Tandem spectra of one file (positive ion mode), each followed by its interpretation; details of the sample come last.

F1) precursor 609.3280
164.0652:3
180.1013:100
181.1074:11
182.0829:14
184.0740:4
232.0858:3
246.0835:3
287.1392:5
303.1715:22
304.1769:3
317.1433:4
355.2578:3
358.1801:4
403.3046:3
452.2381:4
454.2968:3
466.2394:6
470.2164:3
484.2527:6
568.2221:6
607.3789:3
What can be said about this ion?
Ion C33H45N4O7+, likely [M+H]+ of C33H44N4O7; structure open. Likely class: Tetrapyrroles and derivatives. (p = 0.83). Retention time: 4.6 min.
Structure candidates for C33H44N4O7 [M+H]+, most likely first: 0.30 CCC1=C(C)C(Cc2[nH]c(Cc3[nH]c(CC4NC(=O)C(C)=C4CCO)c(C)c3CCC(=O)O)c(CCC(=O)O)c2C)NC1=O | 0.04 CC=C1C(=O)NC(Cc2[nH]c(Cc3[nH]c(=CC4NC(=O)C(C)C4CC)c(=CO)c3CCC(=O)O)c(CCC(=O)O)c2C)C1C | 0.04 CCC1C(=O)NC(Cc2[nH]c(Cc3[nH]c(C=C4NC(=O)C(C)C4CC)c(C)c3CCC(=O)O)c(CCC(=O)O)c2C)C1=CO | 0.62 something else
Peak formulas, by exact mass: 180.1013: C10H14NO2+ | 182.0829: C12H10N2+• | 287.1392: C16H19N2O3+

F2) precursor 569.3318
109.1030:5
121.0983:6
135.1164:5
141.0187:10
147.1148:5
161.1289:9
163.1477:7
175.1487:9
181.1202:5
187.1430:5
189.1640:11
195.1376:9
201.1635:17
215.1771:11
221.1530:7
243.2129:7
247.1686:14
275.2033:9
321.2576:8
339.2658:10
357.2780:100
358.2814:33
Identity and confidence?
Ion C30H49O10+, likely [M+H]+ of C30H48O10; structure open. Likely class: Steroids and steroid derivatives. (p = 0.74). Retention time: 5.2 min.
Structure candidates for C30H48O10 [M+H]+, most likely first: 0.04 CC(CCC(=O)O)C1CCC2C3C(O)CC4CC(OC5OC(C(=O)O)C(O)C(O)C5O)CCC4(C)C3CCC12C | 0.03 chenodeoxycholoyl-24-O-(beta-glucuronate), CC(CCC(=O)OC1OC(C(=O)O)C(O)C(O)C1O)C1CCC2C3C(O)CC4CC(O)CCC4(C)C3CCC12C | 0.03 hyodeoxycholate 6-O-(beta-glucuronate), CC(CCC(=O)O)C1CCC2C3CC(OC4OC(C(=O)O)C(O)C(O)C4O)C4CC(O)CCC4(C)C3CCC12C | 0.90 something else
Peak formulas, by exact mass: 135.1164: C10H15+ | 141.0187: C6H5O4+ | 163.1477: C12H19+ | 175.1487: C13H19+ | 181.1202: C11H17O2+ | 189.1640: C14H21+ | 195.1376: C12H19O2+ | 201.1635: C15H21+ | 215.1771: C16H23+ | 221.1530: C14H21O2+ | 247.1686: C16H23O2+ | 339.2658: C24H35O+ | 357.2780: C24H37O2+

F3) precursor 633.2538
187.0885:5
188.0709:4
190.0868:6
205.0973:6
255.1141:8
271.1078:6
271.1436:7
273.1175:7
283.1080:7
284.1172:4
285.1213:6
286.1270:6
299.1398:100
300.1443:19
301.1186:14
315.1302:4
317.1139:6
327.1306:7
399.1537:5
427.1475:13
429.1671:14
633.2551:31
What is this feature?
Tentative composition C33H37N4O9+. (p = 0.66). Retention time: 5.1 min.
Peak formulas, by exact mass: 188.0709: C11H10NO2+ | 190.0868: C11H12NO2+ | 205.0973: C11H13N2O2+ | 255.1141: C20H15+ | 271.1078: C15H15N2O3+ | 271.1436: C16H19N2O2+ | 283.1080: C16H15N2O3+ | 284.1172: C19H14N3+ | 285.1213: C16H17N2O3+ | 286.1270: C13H20NO6+ | 301.1186: C16H17N2O4+ | 399.1537: C21H23N2O6+ | 633.2551: C33H37N4O9+ (precursor)

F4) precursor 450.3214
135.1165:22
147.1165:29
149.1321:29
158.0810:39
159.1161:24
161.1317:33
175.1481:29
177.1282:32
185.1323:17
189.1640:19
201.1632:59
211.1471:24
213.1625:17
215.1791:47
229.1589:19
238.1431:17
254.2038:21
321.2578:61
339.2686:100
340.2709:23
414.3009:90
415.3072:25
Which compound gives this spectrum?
[M+H]+ of C26H43NO5, probably Glycoursodeoxycholic acid, CC(CCC(=O)NCC(=O)O)C1CCC2C3C(O)CC4CC(O)CCC4(C)C3CCC12C. (p = 0.83). Retention time: 5.3 min.
Structure candidates for C26H43NO5 [M+H]+, most likely first: 0.83 Glycoursodeoxycholic acid, CC(CCC(=O)NCC(=O)O)C1CCC2C3C(O)CC4CC(O)CCC4(C)C3CCC12C | 0.03 glycodeoxycholic acid, CC(CCC(=O)NCC(=O)O)C1CCC2C3CCC4CC(O)CCC4(C)C3CC(O)C12C | 0.14 something else
Peak formulas, by exact mass: 135.1165: C10H15+ | 147.1165: C11H15+ | 149.1321: C11H17+ | 158.0810: C7H12NO3+ (piece *C(C)CCC(=O)NCC(=O)O) | 159.1161: C12H15+ | 161.1317: C12H17+ | 175.1481: C13H19+ | 185.1323: C14H17+ | 189.1640: C14H21+ | 201.1632: C15H21+ | 211.1471: C16H19+ | 213.1625: C16H21+ | 215.1791: C16H23+ | 229.1589: C16H21O+ | 238.1431: C13H20NO3+ | 254.2038: C19H26+• | 321.2578: C24H33+ | 339.2686: C24H35O+ | 414.3009: C26H40NO3+ loss of 2 H2O

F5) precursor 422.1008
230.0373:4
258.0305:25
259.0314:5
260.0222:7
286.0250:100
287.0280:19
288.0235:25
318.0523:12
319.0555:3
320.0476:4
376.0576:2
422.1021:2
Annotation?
[M+H]+ of C20H20ClNO7, probably O-Des[2-aminoethyl]-O-carboxymethyl dehydroamlodipine, CCOC(=O)c1c(COCC(=O)O)nc(C)c(C(=O)OC)c1-c1ccccc1Cl. Likely class: Benzene and substituted derivatives. (p = 0.88). Retention time: 5.0 min.
Structure candidates for C20H20ClNO7 [M+H]+, most likely first: 0.88 O-Des[2-aminoethyl]-O-carboxymethyl dehydroamlodipine, CCOC(=O)c1c(COCC(=O)O)nc(C)c(C(=O)OC)c1-c1ccccc1Cl | 0.12 something else
Peak formulas, by exact mass: 258.0305: C14H9ClNO2+ | 286.0250: C15H9ClNO3+ | 288.0235: C11H11ClNO6+ | 318.0523: C16H13ClNO4+ | 422.1021: C20H21ClNO7+ (precursor)

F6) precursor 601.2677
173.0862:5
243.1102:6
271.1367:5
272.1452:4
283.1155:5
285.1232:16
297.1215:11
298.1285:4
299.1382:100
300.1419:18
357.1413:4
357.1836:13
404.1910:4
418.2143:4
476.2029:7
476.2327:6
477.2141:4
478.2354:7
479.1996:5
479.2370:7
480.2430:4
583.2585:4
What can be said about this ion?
Ion C33H37N4O7+, likely [M+H]+ of C33H36N4O7; structure open. A better scan would help confirm this. (p = 0.86). Retention time: 4.6 min.
Structure candidates for C33H36N4O7 [M+H]+, most likely first: 0.04 C=CC1=C(C)C(=Cc2[nH]c(Cc3[nH]c(C=C4NC(=O)C(C)=C4C=C)c(C)c3CCC(=O)O)c(CCC(=O)O)c2C)[NH+]([O-])C1=O | 0.03 C=CC1=C(C)C(=Cc2[nH]c(Cc3[nH]c(C4OC45NC(=O)C(C)=C5C=C)c(C)c3CCC(=O)O)c(CCC(=O)O)c2C)NC1=O | 0.03 C=CC1=C(C)C(=Cc2[nH]c(Cc3[nH]c(C=C4NC(=O)C(C)=C4C4CO4)c(C)c3CCC(=O)O)c(CCC(=O)O)c2C)NC1=O (in silico) | 0.90 something else
Peak formulas, by exact mass: 243.1102: C14H15N2O2+ | 272.1452: C8H22N3O7+ | 285.1232: C16H17N2O3+ | 297.1215: C17H17N2O3+ | 299.1382: C17H19N2O3+ | 357.1836: C25H25O2+ | 476.2029: C28H30NO6+ | 476.2327: C31H30N3O2+ | 478.2354: C32H32NO3+ | 479.2370: C29H35O6+

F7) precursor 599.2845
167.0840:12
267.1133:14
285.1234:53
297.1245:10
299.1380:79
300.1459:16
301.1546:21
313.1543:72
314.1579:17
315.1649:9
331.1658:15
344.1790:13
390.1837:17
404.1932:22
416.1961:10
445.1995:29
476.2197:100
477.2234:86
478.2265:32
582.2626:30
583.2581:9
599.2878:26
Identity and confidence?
Ion C34H39N4O6+, likely [M+H]+ of C34H38N4O6; structure open. Likely class: Tetrapyrroles and derivatives. (p = 0.83). Retention time: 5.1 min.
Peak formulas, by exact mass: 167.0840: C13H11+ | 267.1133: C16H15N2O2+ | 285.1234: C16H17N2O3+ | 299.1380: C17H19N2O3+ | 301.1546: C17H21N2O3+ | 313.1543: C18H21N2O3+ | 315.1649: C13H23N4O5+ | 344.1790: C15H26N3O6+ | 390.1837: C28H24NO+ | 404.1932: C24H26N3O3+ | 445.1995: C28H29O5+ | 599.2878: C34H39N4O6+ (precursor)

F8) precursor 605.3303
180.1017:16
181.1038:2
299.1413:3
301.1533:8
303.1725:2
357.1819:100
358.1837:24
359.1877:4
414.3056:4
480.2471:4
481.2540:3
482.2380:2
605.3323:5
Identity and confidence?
Ion C34H45N4O6+, likely [M+H]+ of C34H44N4O6; structure open. Likely class: Tetrapyrroles and derivatives. (p = 0.76). Retention time: 4.4 min.
Structure candidates for C34H44N4O6 [M+H]+, most likely first: 0.14 C=CC1=C(C)C(Cc2[nH]c(CC3N=C(CC4NC(=O)C(C)C4=CC)C(C)=C3CCC(=O)O)c(CCC(=O)OC)c2C)NC1=O | 0.86 something else
Peak formulas, by exact mass: 180.1017: C10H14NO2+ | 301.1533: C17H21N2O3+ | 480.2471: C27H34N3O5+ | 605.3323: C34H45N4O6+ (precursor)

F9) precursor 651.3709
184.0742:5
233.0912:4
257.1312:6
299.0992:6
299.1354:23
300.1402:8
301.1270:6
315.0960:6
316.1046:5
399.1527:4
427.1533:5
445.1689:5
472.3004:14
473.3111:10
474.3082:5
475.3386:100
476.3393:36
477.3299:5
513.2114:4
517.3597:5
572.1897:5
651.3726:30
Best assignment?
Tentative composition C33H56NaO11+. Another ion of the same compound would help confirm this. (p = 0.86). Retention time: 4.9 min.
Peak formulas, by exact mass: 257.1312: C20H17+ | 301.1270: C14H21O7+ | 427.1533: C18H28NaO10+ | 473.3111: C25H45O8+ | 651.3726: C33H56NaO11+ (precursor)

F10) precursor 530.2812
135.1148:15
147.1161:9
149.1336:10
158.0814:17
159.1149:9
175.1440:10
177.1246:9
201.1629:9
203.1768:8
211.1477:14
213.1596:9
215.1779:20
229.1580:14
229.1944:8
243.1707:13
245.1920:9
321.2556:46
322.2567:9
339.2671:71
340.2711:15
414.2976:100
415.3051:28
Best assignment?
Tentatively glycodeoxycholic acid 3-sulfate, CC(CCC(=O)NCC(=O)O)C1CCC2C3CCC4CC(OS(=O)(=O)O)CCC4(C)C3CC(O)C12C (C26H43NO8S, [M+H]+). Likely class: Steroids and steroid derivatives. (p = 0.55). Retention time: 4.8 min.
Structure candidates for C26H43NO8S [M+H]+, most likely first: 0.55 glycodeoxycholic acid 3-sulfate, CC(CCC(=O)NCC(=O)O)C1CCC2C3CCC4CC(OS(=O)(=O)O)CCC4(C)C3CC(O)C12C | 0.09 CC(CCC(=O)NCC(=O)O)C1CCC2C3C(O)CC4CC(OS(=O)(=O)O)CCC4(C)C3CCC12C | 0.05 glycochenodeoxycholic acid 7-sulfate, CC(CCC(=O)NCC(=O)O)C1CCC2C3C(OS(=O)(=O)O)CC4CC(O)CCC4(C)C3CCC12C | 0.31 something else
Peak formulas, by exact mass: 147.1161: C11H15+ | 158.0814: C7H12NO3+ | 159.1149: C12H15+ | 201.1629: C15H21+ | 211.1477: C16H19+ | 215.1779: C16H23+ | 229.1580: C16H21O+ | 229.1944: C17H25+ | 245.1920: C14H29OS+ | 321.2556: C24H33+ | 339.2671: C24H35O+ | 415.3051: C23H43O6+

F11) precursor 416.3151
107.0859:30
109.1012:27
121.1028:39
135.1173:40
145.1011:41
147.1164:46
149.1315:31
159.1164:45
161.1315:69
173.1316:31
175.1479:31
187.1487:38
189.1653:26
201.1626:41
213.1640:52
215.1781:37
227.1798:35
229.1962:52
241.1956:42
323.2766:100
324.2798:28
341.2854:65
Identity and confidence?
Composition C26H42NO3+; not identified further. A better scan would help confirm this. (p = 0.98). Retention time: 5.3 min.
Peak formulas, by exact mass: 107.0859: C8H11+ | 109.1012: C8H13+ | 135.1173: C10H15+ | 145.1011: C11H13+ | 147.1164: C11H15+ | 149.1315: C11H17+ | 159.1164: C12H15+ | 161.1315: C12H17+ | 173.1316: C13H17+ | 175.1479: C13H19+ | 187.1487: C14H19+ | 201.1626: C15H21+ | 213.1640: C16H21+ | 215.1781: C16H23+ | 227.1798: C17H23+ | 241.1956: C18H25+

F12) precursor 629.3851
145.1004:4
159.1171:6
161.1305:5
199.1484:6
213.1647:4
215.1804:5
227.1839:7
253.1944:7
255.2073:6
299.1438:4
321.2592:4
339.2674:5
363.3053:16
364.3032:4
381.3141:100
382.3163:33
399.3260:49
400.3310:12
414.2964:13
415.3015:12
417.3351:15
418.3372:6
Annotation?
Ion C33H57O11+, likely [M+H]+ of C33H56O11; structure open. Retention time: 4.9 min.

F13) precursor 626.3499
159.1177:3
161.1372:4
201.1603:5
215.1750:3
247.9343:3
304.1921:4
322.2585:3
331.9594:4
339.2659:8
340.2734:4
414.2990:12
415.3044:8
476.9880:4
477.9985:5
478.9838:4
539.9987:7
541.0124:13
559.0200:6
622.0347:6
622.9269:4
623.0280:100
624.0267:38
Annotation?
Ion C32H52NO11+, likely [M+H]+ of C32H51NO11; structure open. Much of the strong signal is not assigned to this ion. Retention time: 4.4 min.

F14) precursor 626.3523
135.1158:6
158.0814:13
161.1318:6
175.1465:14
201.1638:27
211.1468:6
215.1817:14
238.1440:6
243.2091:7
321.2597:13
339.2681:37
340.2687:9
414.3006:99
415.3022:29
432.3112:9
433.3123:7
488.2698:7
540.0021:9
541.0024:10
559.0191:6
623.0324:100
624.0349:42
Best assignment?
Ion C32H52NO11+, likely [M+H]+ of C32H51NO11; structure open. (p = 0.92). Retention time: 4.8 min.
Structure candidates for C32H51NO11 [M+H]+, most likely first: 0.23 Glycochenodeoxycholic acid 3-glucuronide, CC(CCC(=O)NCC(=O)O)C1CCC2C3C(O)CC4CC(OC5OC(C(=O)O)C(O)C(O)C5O)CCC4(C)C3CCC12C | 0.13 CC(CCC(=O)NCC(=O)O)C1CCC2C3CCC4CC(OC5OC(C(=O)O)C(O)C(O)C5O)CCC4(C)C3CC(O)C12C (in silico) | 0.64 something else
Peak formulas, by exact mass: 135.1158: C10H15+ | 158.0814: C7H12NO3+ | 161.1318: C12H17+ | 175.1465: C13H19+ | 201.1638: C15H21+ | 211.1468: C16H19+ | 238.1440: C13H20NO3+ | 243.2091: C18H27+ | 321.2597: C17H37O5+ | 339.2681: C24H35O+ | 414.3006: C26H40NO3+ | 432.3112: C26H42NO4+ | 433.3123: C23H45O7+

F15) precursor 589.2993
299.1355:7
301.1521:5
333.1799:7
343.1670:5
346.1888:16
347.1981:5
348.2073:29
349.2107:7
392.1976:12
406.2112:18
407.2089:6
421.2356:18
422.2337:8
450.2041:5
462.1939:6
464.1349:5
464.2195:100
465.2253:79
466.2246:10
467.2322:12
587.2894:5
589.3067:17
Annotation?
Ion C33H41N4O6+, likely [M+H]+ of C33H40N4O6; structure open. (p = 0.85). Retention time: 4.6 min.
Structure candidates for C33H40N4O6 [M+H]+, most likely first: 0.13 CC=C1C(=CC2=NC(=Cc3[nH]c(CC4NC(=O)C(CC)=C4C)c(C)c3CCC(=O)O)C(CCC(=O)O)=C2C)NC(=O)C1C (in silico) | 0.87 something else
Peak formulas, by exact mass: 301.1521: C17H21N2O3+ | 333.1799: C18H25N2O4+ | 343.1670: C24H23O2+ | 346.1888: C22H24N3O+ | 347.1981: C24H27O2+ | 348.2073: C22H26N3O+ | 406.2112: C24H28N3O3+ | 450.2041: C30H28NO3+ | 465.2253: C28H33O6+

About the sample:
Organism or sample type: Homo sapiens
MS platform: maXis
Sample: material: plasma
Study: S aureus infection biomarkers
MassIVE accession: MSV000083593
